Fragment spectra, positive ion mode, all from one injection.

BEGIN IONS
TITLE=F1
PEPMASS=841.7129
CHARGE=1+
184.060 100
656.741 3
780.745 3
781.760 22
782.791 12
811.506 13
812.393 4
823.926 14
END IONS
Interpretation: Ion formula probably C49H98N2O6P+. This scan alone may not settle the call. Observed at 1431 s.

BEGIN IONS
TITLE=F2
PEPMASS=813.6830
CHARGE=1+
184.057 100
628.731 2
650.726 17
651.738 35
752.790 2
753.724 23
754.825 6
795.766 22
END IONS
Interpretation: Ion formula probably C47H94N2O6P+. This scan alone may not settle the call. Some main peaks are unassigned, so the spectrum may be mixed. Observed at 1436 s.

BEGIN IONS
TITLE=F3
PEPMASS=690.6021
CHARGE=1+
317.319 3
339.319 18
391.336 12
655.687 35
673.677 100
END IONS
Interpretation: Ion formula probably C43H80NO5+. Some main peaks are unassigned, so the spectrum may be mixed. Observed at 1442 s.

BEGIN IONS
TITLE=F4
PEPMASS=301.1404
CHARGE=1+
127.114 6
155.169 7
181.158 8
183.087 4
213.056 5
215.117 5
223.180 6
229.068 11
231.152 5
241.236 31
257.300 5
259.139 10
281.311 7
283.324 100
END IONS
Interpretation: Ion formula probably C16H22NaO4+. This scan alone may not settle the call. Some main peaks are unassigned, so the spectrum may be mixed. Observed at 1442 s.

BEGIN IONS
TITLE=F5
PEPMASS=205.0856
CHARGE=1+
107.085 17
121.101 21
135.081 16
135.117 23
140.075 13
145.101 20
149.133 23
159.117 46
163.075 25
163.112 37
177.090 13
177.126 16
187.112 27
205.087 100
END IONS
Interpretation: Ion formula C12H13O3+; adduct and structure open. This scan alone may not settle the call. Observed at 1445 s.

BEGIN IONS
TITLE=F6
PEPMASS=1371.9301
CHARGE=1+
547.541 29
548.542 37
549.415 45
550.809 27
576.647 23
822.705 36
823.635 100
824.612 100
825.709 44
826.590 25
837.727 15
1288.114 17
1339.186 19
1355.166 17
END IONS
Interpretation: Ion formula probably C75H137O17P2+. This ion alone may not settle the call. Some main peaks are unassigned, so the spectrum may be mixed. Observed at 1446 s.

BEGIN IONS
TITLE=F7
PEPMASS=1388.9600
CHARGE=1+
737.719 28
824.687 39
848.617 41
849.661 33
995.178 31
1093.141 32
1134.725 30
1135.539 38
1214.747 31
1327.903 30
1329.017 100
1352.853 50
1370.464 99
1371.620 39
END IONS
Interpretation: Ion formula probably C75H140NO17P2+. This ion alone may not settle the call. Some main peaks are unassigned, so the spectrum may be mixed. Observed at 1449 s.

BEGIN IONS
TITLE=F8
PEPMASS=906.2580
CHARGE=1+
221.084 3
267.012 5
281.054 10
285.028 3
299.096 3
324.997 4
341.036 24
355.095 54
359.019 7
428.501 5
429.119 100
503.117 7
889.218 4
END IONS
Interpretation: Likely siloxane background ion. This scan alone may not settle the call. Observed at 1455 s.

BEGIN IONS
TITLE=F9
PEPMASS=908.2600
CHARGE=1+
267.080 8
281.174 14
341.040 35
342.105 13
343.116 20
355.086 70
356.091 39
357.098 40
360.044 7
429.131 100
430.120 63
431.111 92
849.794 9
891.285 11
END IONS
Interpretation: Likely siloxane background ion. This scan alone may not settle the call. Observed at 1457 s.

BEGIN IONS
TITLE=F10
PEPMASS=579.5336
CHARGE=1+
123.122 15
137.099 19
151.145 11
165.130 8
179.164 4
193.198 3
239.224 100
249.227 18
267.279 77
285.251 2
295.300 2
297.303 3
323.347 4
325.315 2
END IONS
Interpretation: Ion formula C37H71O4+; adduct and structure open. This scan alone may not settle the call. Observed at 1459 s.

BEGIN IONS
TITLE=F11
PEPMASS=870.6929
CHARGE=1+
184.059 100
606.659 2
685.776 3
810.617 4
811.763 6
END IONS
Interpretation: Ion formula probably C50H97NO8P+. This scan alone may not settle the call. Observed at 1459 s.

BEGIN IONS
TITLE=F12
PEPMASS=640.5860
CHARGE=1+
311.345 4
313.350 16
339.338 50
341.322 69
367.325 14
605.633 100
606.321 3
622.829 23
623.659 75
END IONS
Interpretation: Ion formula probably C39H78NO5+. Some main peaks are unassigned, so the spectrum may be mixed. Observed at 1462 s.

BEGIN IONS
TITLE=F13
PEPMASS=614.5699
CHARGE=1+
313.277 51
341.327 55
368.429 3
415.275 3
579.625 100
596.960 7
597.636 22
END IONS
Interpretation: Ion formula probably C37H76NO5+. This scan alone may not settle the call. Observed at 1462 s.

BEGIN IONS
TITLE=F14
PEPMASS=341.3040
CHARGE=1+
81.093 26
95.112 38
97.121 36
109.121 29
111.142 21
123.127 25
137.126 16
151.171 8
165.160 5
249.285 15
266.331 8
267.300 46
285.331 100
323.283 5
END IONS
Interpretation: Ion formula C21H41O3+; adduct and structure open. This scan alone may not settle the call. Some main peaks are unassigned, so the spectrum may be mixed. Observed at 1462 s.

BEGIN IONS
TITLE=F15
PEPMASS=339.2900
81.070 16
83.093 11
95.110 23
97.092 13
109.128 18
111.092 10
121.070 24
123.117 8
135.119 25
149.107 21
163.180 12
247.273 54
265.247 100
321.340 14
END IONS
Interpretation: Ion formula probably C21H39O3+. This scan alone may not settle the call. Some main peaks are unassigned, so the spectrum may be mixed. Observed at 1464 s.

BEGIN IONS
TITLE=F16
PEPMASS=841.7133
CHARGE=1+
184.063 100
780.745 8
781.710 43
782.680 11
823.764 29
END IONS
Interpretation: Likely the lipid SM 44:2;O2 (C49H97N2O6P, [M+H]+). This scan alone may not settle the call. Observed at 1466 s.
Peak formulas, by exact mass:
184.063 C11H8N2O+•
782.680 C47H93NO5P+ (loss of C2H5NO)

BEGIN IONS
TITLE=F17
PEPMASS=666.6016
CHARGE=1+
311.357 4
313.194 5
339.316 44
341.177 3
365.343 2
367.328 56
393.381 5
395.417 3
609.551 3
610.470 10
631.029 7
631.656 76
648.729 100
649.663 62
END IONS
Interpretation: Ion formula C41H80NO5+; adduct and structure open. This scan alone may not settle the call. Some main peaks are unassigned, so the spectrum may be mixed. Observed at 1467 s.

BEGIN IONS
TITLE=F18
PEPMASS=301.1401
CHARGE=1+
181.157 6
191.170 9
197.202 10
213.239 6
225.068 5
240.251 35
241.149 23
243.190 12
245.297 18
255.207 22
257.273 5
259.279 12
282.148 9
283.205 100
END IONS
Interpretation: Ion formula C16H22NaO4+; adduct and structure open. This ion alone may not settle the call. Some main peaks are unassigned, so the spectrum may be mixed. Observed at 1467 s.

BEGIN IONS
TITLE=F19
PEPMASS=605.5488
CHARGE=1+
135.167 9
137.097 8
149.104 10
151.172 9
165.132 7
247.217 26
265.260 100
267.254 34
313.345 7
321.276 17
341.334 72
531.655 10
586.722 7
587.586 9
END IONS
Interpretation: Ion formula C39H73O4+; adduct and structure open. This scan alone may not settle the call. Some main peaks are unassigned, so the spectrum may be mixed. Observed at 1469 s.

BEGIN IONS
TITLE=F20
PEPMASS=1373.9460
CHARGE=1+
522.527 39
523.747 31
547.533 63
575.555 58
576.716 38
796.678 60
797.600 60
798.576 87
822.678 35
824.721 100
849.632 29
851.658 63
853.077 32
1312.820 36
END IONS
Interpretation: Ion formula probably C75H139O17P2+. This ion alone may not settle the call. Some main peaks are unassigned, so the spectrum may be mixed. Observed at 1469 s.

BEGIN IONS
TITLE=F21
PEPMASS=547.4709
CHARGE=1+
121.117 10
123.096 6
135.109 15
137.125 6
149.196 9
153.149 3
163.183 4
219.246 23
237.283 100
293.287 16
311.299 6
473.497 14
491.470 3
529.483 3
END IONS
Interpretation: Ion formula C35H63O4+; adduct and structure open. This scan alone may not settle the call. Some main peaks are unassigned, so the spectrum may be mixed. Observed at 1471 s.

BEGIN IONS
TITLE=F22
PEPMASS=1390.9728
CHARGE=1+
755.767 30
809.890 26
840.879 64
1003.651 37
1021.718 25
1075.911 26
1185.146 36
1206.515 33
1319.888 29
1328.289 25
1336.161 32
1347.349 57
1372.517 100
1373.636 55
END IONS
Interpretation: Ion formula probably C75H142NO17P2+. This ion alone may not settle the call. Observed at 1471 s.

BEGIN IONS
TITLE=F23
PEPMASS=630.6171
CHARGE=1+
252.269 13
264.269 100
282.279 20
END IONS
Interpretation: Tentatively the lipid Cer 42:2;O2 (C42H81NO3, [M+H-H2O]+). Observed at 1474 s.
Peak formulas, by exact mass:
252.269 C17H34N+
264.269 C18H34N+
282.279 C18H36NO+

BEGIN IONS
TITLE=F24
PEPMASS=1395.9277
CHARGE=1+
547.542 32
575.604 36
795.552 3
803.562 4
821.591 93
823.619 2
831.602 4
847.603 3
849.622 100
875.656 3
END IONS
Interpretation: Ion formula probably C75H138NaO17P2+. This scan alone may not settle the call. Some main peaks are unassigned, so the spectrum may be mixed. Observed at 1475 s.

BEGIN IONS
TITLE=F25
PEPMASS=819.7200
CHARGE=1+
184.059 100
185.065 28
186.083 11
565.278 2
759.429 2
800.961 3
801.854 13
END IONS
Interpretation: Ion formula probably C47H98N2O6P+. What was isolated is the M+2 isotope of that ion. Observed at 1482 s.

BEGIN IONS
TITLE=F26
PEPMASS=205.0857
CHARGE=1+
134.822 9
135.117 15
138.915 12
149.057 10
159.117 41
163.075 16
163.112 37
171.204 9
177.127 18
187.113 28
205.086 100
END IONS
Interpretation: Ion formula probably C12H13O3+. This scan alone may not settle the call. Observed at 1482 s.

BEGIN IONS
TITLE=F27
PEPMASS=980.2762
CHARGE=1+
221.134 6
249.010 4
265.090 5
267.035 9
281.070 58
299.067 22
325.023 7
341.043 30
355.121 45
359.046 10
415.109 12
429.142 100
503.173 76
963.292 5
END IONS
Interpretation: Likely siloxane background ion. This scan alone may not settle the call. Observed at 1484 s.

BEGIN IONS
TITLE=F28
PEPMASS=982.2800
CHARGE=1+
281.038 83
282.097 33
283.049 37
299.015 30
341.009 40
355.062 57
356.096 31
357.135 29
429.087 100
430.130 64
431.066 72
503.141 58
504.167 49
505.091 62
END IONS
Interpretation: Ion formula probably C43H52NO25+. Observed at 1485 s.
Peak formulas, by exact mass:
282.097 C13H16NO6+
357.135 C23H19NO3+•
429.087 C14H21O15+
431.066 C13H19O16+
504.167 C28H26NO8+
505.091 C30H17O8+

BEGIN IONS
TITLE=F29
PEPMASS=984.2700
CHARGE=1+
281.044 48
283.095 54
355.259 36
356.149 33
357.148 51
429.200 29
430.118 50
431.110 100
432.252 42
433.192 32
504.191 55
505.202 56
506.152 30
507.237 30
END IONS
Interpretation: Likely siloxane background ion. This scan alone may not settle the call. Observed at 1488 s.

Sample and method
Sample origin: Homo sapiens
MS platform: LTQ Orbitrap Velos
Extract: chloroform/methanol lipid phase (MPLEx)
Material: hepatocarcinoma cell line cells
Method: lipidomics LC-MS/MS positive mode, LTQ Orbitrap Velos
Time: 72 h
Treatment: Ebola virus infection
Dataset: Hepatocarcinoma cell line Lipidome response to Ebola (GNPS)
